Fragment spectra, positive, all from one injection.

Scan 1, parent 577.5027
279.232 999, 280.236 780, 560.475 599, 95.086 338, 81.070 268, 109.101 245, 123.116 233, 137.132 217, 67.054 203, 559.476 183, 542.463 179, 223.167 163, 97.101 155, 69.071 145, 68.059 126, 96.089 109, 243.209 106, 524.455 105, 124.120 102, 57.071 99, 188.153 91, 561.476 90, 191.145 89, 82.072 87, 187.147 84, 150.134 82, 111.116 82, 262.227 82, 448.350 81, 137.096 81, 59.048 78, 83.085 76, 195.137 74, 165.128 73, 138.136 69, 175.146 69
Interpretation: Losses from the precursor: NH3 to 560.475, H2O + NH3 to 542.463. Ion C36H66NO4+, likely [M+NH4]+ of C36H62O4; structure open. The selected precursor is its M+1 isotope peak. (p = 0.88).

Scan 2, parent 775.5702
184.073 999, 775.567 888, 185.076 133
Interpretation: Likely the lipid PC 34:2;O (C42H80NO9P, [M+H]+). The selected precursor is its M+1 isotope peak. (p = 0.77).

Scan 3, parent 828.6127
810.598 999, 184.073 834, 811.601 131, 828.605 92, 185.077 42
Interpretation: Peaks explained: 810.598 C46H85NO8P+, 184.073 C5H15NO4P+. Likely the lipid PC 38:3;O (C46H86NO9P, [M+H]+). (p = 0.73).

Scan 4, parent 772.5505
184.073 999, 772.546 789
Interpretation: Likely the lipid PC 34:3;O (C42H78NO9P, [M+H]+). (p = 0.86).

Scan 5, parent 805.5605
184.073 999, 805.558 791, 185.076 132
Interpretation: Likely the lipid PC 38:7 (C46H78NO8P, [M+H]+). The selected precursor is its M+1 isotope peak. (p = 0.74).

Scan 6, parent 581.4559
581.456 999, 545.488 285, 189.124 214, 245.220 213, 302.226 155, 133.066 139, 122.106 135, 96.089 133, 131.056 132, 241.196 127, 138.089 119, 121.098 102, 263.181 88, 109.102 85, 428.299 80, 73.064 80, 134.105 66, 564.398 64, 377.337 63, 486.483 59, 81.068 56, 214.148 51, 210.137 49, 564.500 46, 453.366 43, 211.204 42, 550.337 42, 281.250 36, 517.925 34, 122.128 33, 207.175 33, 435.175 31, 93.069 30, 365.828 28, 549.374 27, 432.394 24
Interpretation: Best ion formula, uncertain: C36H62NaO4+. This ion alone may not settle the call.

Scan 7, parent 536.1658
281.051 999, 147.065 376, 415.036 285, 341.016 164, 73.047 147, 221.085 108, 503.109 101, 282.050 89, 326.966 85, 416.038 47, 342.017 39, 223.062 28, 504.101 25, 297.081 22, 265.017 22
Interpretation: Reads as siloxane background ion. (p = 0.95).

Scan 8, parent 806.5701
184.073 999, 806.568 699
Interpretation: Ion C46H81NO8P+, likely [M+H]+ of C46H80NO8P; structure open. (p = 0.94).

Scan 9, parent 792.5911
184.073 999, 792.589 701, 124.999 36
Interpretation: Ion C46H83NO7P+, likely [M+H]+ of C46H82NO7P; structure open. (p = 0.88).

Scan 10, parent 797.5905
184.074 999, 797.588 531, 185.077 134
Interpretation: Best ion formula, uncertain: C45H83NO8P+.

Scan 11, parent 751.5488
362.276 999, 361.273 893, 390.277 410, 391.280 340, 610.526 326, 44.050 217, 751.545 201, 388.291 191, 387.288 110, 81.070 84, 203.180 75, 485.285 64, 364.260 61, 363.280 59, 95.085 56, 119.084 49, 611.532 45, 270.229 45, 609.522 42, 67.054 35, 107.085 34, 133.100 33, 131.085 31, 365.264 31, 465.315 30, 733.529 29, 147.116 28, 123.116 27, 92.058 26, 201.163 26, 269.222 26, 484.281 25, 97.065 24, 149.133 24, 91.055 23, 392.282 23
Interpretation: Losses from the precursor: C2H8NO4P to 610.526. The ion is C43H77NO7P+. The selected precursor is its M+1 isotope peak.

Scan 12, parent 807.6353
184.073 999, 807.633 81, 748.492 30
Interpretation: A weak lead: SM 42:5;O2, C47H87N2O6P, [M+H]+. (p = 0.69).

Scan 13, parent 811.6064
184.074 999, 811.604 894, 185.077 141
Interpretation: Lipid PC 38:4 (C46H84NO8P, [M+H]+); chains and positions are not fixed. The selected precursor is its M+1 isotope peak. (p = 0.91).

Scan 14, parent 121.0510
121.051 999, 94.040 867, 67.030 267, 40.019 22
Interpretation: Losses from the precursor: HCN to 94.040. Main product ions: 94.040 C4H4N3+, 67.030 C3H3N2+. Likely Purine, c1ncc2nc[nH]c2n1 (C5H4N4, [M+H]+). (p = 0.85).
Possible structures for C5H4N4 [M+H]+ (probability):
- Purine, c1ncc2nc[nH]c2n1 0.85
- not listed 0.15

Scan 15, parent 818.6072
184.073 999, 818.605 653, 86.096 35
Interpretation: Ion C48H85NO7P+, likely [M+H]+ of C48H84NO7P; structure open. (p = 0.91).

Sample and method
Organism or sample type: Homo sapiens
Acquired on: 6545 Q-TOF LC/MS
Dose: 15 uL injection
Dataset: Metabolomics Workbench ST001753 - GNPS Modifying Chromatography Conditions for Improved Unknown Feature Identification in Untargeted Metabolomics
Tags: GNPS
Accession: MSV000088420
